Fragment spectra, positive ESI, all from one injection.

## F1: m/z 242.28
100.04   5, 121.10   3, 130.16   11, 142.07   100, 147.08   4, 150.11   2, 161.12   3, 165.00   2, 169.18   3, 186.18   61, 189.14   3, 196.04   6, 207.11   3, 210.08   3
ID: Best ion formula, uncertain: C16H36N+. This scan alone may not settle the call. Observed at 1435 s.

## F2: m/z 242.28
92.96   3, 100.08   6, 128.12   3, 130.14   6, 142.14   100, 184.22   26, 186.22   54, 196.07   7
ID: Best ion formula, uncertain: C16H36N+. Observed at 1356 s.

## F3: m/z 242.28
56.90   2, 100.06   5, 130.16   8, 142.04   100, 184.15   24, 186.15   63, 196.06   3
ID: Best ion formula, uncertain: C16H36N+. This scan alone may not settle the call. Observed at 1326 s.

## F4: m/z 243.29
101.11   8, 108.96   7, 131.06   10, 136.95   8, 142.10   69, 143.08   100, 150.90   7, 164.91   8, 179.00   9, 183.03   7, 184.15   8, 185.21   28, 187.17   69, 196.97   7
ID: Best ion formula, uncertain: C16H36N+. What was isolated is the M+1 isotope of that ion. Observed at 1334 s.

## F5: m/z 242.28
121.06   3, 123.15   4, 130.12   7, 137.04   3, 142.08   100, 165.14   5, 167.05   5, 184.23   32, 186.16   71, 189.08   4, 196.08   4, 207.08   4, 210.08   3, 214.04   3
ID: Best ion formula, uncertain: C16H36N+. Observed at 1412 s.

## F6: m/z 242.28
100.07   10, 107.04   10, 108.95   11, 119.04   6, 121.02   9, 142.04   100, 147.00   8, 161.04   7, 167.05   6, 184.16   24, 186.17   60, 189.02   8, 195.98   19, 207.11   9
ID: Best ion formula, uncertain: C16H36N+. Observed at 1292 s.

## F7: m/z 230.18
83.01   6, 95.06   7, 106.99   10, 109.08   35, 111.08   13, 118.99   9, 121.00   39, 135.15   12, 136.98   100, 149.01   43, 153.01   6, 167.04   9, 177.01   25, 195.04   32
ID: Best ion formula, uncertain: C12H24NO3+. Observed at 1376 s.

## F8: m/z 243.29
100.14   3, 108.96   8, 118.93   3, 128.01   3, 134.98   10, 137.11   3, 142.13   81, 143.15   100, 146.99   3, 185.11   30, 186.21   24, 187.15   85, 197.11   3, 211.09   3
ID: Best ion formula, uncertain: C16H36N+. What was isolated is the M+1 isotope of that ion. Observed at 1305 s.

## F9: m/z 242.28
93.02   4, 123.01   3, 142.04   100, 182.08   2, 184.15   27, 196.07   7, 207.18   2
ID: Best ion formula, uncertain: C16H36N+. Observed at 1369 s.

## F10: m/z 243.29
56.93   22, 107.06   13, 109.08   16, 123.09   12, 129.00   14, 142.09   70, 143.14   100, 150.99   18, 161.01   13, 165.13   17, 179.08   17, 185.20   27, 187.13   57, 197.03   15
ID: Best ion formula, uncertain: C16H36N+. What was isolated is the M+1 isotope of that ion. Observed at 1417 s.

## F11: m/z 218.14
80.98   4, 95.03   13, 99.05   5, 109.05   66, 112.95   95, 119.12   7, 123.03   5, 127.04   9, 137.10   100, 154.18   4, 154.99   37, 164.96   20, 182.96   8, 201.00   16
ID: Best ion formula, uncertain: C10H20NO4+. Observed at 1379 s.

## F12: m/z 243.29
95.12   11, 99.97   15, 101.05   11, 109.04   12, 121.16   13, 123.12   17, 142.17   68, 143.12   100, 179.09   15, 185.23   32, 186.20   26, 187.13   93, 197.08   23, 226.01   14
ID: Best ion formula, uncertain: C16H36N+. What was isolated is the M+1 isotope of that ion. Observed at 1349 s.

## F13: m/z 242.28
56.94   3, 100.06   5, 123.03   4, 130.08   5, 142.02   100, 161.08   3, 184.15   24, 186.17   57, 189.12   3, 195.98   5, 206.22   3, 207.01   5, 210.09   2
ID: Best ion formula, uncertain: C16H36N+. This scan alone may not settle the call. Observed at 1428 s.

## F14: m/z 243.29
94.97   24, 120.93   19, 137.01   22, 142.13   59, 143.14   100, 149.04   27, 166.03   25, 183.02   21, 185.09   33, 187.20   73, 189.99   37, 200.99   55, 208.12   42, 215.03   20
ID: Best ion formula, uncertain: C16H36N+. What was isolated is the M+1 isotope of that ion. Observed at 1394 s.

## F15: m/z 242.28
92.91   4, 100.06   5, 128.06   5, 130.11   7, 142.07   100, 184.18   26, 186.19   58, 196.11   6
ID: Best ion formula, uncertain: C16H36N+. Observed at 1341 s.

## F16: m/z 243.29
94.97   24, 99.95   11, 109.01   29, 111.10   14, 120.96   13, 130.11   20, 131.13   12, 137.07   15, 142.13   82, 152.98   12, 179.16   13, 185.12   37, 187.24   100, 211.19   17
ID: Best ion formula, uncertain: C16H36N+. What was isolated is the M+1 isotope of that ion. Observed at 1372 s.

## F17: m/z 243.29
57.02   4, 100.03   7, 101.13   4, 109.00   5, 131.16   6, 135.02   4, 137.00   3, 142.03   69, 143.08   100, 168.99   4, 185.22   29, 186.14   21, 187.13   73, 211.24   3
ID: Best ion formula, uncertain: C16H36N+. What was isolated is the M+1 isotope of that ion. Observed at 1319 s.

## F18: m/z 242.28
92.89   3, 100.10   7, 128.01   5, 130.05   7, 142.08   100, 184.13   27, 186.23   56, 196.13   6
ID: Best ion formula, uncertain: C16H36N+. Observed at 1348 s.

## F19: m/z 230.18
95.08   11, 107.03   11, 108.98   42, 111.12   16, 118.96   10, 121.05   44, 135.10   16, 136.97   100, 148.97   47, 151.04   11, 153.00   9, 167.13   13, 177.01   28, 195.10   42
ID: Best ion formula, uncertain: C12H24NO3+. Observed at 1384 s.

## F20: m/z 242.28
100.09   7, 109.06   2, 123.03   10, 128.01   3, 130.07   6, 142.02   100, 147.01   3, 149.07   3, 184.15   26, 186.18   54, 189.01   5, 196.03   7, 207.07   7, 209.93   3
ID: Best ion formula, uncertain: C16H36N+. Observed at 1405 s.

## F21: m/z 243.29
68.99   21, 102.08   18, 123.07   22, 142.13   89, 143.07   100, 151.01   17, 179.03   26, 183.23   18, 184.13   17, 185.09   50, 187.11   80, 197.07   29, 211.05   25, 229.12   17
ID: Best ion formula, uncertain: C16H36N+. What was isolated is the M+1 isotope of that ion. Observed at 1410 s.

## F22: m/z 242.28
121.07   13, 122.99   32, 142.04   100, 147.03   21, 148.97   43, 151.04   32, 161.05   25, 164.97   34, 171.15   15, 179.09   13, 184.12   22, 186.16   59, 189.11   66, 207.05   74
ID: Best ion formula, uncertain: C16H36N+. Observed at 1390 s.

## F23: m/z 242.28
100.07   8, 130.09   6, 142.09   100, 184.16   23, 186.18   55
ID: Best ion formula, uncertain: C16H36N+. Observed at 1319 s.

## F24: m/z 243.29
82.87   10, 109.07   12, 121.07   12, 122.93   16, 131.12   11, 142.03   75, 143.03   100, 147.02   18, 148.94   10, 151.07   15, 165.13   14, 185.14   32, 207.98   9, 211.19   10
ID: Best ion formula, uncertain: C16H36N+. What was isolated is the M+1 isotope of that ion. Observed at 1365 s.

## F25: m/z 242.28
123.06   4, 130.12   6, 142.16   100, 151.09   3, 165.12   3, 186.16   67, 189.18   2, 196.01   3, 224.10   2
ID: Best ion formula, uncertain: C16H36N+. Estimated probability 0.71. Observed at 1419 s.
Structure candidates, most likely first: Tetrabutylammonium, CCCC[N+](CCCC)(CCCC)CCCC as [M]+ 44%; Hexadecylamine, CCCCCCCCCCCCCCCCN as [M+H]+ 4%; other 52%

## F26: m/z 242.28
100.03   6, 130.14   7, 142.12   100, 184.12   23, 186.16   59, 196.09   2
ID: Best ion formula, uncertain: C16H36N+. Observed at 1298 s.

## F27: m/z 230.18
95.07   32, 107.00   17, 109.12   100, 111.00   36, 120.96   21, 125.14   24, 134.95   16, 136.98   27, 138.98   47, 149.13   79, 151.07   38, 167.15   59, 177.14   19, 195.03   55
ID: Best ion formula, uncertain: C12H24NO3+. Observed at 1363 s.

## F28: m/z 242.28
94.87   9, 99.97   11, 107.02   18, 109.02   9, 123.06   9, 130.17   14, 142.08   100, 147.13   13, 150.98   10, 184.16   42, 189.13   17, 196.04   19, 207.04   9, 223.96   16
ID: Best ion formula, uncertain: C16H36N+. Observed at 1283 s.

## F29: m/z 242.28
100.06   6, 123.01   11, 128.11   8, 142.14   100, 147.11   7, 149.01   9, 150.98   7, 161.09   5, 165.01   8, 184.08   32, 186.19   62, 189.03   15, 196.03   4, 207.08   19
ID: Best ion formula, uncertain: C16H36N+. Observed at 1397 s.

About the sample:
Source given for the study: grassland soil
Instrument: Orbitrap Fusion
Preparation in this study: Soil extracted with water; analysed by LC-MS on an Orbitrap Fusion.
Study design: Water extract of grassland soil from a prairie biological station was analysed by LC-MS as a tutorial dataset.
Method: Orbitrap Fusion
Extract: water
Setting: prairie grassland
Material: soil
Study: Konza Prairie soil LCMS analysis
Repository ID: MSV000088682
